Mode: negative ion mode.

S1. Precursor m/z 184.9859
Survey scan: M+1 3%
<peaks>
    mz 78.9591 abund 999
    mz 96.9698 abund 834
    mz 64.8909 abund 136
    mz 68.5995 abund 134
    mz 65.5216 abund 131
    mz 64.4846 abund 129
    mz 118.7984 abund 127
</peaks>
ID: Tentatively 3-phosphoglyceric acid, O=C(O)C(O)COP(=O)(O)O or a related isomer (C3H7O7P, [M-H]-). Confidence 0.52. Observed at 883 s. Collision energy 77.
Possible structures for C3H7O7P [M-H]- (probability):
- 3-phosphoglyceric acid, O=C(O)C(O)COP(=O)(O)O (0.41)
- 2-phosphoglyceric acid, O=C(O)C(CO)OP(=O)(O)O (0.26)
- (3-hydroperoxy-2-oxopropyl) dihydrogen phosphate, O=C(COO)COP(=O)(O)O (0.07)
- other (0.26)

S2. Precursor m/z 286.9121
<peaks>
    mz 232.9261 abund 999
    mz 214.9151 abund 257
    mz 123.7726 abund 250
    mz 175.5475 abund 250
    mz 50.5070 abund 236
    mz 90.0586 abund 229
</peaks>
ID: Likely inorganic or metal-containing ion. This scan alone may not settle the call. Confidence 0.78. Observed at 887 s. Collision energy 77.

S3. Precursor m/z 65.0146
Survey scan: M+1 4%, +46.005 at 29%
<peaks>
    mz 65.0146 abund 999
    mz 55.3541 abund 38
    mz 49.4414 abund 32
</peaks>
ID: Composition C3HN2-; not identified further. This scan alone may not settle the call. Observed at 885 s. Collision energy 77.

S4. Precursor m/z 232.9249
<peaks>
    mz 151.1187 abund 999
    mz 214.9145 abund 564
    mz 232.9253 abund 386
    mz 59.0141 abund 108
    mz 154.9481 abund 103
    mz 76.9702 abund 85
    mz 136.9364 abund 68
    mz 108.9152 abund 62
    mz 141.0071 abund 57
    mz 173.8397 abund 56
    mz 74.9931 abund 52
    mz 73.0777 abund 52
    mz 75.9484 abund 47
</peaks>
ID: Likely inorganic or metal-containing ion. Confidence 0.80. The spectrum may be mixed. Observed at 884 s. Collision energy 77.

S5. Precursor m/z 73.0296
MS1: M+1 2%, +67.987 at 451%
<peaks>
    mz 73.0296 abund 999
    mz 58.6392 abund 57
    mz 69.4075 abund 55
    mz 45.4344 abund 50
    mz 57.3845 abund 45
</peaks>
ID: Composition C3H5O2-; not identified further. This scan alone may not settle the call. Observed at 886 s. Collision energy 77.

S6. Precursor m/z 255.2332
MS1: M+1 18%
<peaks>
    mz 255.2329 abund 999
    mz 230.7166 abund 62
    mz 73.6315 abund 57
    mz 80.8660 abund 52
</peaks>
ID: Tentative composition C16H31O2-. This scan alone may not settle the call. Observed at 885 s. Collision energy 77.

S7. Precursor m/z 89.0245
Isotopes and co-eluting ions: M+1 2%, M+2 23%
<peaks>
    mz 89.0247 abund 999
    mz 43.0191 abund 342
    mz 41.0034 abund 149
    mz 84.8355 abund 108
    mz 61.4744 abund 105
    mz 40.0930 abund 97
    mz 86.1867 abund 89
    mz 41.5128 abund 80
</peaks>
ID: Mass differences fit CH2O2 to 43.0191. Peaks explained: 43.0191 C2H3O-, 41.0034 C2HO-. Composition C3H5O3-; not identified further. Confidence 1.00. Observed at 885 s. Collision energy 77.

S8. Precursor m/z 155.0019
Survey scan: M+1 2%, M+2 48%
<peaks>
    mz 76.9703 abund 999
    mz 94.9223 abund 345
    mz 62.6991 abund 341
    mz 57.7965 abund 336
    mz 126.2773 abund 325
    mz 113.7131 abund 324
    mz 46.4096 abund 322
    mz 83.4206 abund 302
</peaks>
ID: Tentative composition C3H7O5S-. This scan alone may not settle the call. Observed at 886 s. Collision energy 77.

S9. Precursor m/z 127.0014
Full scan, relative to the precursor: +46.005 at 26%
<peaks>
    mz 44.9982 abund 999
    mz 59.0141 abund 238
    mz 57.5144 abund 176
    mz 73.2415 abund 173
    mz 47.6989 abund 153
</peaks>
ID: Likely salt cluster ion: C3H4O4Na-. Confidence 0.97. Observed at 888 s. Collision energy 77.

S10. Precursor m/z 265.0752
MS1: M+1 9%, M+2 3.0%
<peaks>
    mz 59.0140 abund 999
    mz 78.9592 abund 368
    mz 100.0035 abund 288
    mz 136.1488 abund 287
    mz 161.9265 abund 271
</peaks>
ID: Tentative composition C10H17O6S-. This scan alone may not settle the call. Much of the strong signal is not assigned to this ion. Observed at 883 s. Collision energy 77.

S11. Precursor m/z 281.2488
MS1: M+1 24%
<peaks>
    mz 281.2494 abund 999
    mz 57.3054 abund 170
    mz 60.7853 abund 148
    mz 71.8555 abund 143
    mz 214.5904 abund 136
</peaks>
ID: Composition C18H33O2-; not identified further. This scan alone may not settle the call. Observed at 883 s. Collision energy 77.

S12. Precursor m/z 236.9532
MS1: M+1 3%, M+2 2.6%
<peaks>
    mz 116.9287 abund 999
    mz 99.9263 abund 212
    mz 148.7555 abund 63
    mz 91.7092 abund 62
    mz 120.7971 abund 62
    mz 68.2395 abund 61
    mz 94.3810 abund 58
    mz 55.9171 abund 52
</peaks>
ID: Likely inorganic or metal-containing ion. This scan alone may not settle the call. Confidence 0.78. Observed at 888 s. Collision energy 77.

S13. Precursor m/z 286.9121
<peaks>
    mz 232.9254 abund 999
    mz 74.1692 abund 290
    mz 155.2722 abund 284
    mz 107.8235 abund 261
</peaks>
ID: Likely inorganic or metal-containing ion. This scan alone may not settle the call. Confidence 0.78. Observed at 883 s. Collision energy 77.

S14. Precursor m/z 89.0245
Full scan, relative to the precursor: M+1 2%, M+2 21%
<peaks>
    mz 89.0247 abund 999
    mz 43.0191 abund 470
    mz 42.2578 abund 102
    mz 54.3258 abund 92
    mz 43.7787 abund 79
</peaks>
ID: Mass differences fit CH2O2 to 43.0191. Composition C3H5O3-; not identified further. This scan alone may not settle the call. Confidence 0.98. Observed at 888 s. Collision energy 77.

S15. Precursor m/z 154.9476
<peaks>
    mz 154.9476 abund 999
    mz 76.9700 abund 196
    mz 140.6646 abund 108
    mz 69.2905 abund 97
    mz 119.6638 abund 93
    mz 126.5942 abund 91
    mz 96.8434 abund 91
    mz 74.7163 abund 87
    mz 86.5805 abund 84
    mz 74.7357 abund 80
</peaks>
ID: Tentative composition C2H3O4S2-. This scan alone may not settle the call. The spectrum may be mixed. Observed at 883 s. Collision energy 77.

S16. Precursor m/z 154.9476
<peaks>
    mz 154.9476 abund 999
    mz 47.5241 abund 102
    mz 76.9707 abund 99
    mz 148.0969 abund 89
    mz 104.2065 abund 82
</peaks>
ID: Tentative composition C2H3O4S2-. This scan alone may not settle the call. The spectrum may be mixed. Observed at 888 s. Collision energy 77.

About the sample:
Source: Escherichia coli
Instrument: Thermo Orbitrap Exploris 240
Time: 4 h
Dose: 4x MIC
Strain: clinical isolate
Material: bacterial cell pellet
Study: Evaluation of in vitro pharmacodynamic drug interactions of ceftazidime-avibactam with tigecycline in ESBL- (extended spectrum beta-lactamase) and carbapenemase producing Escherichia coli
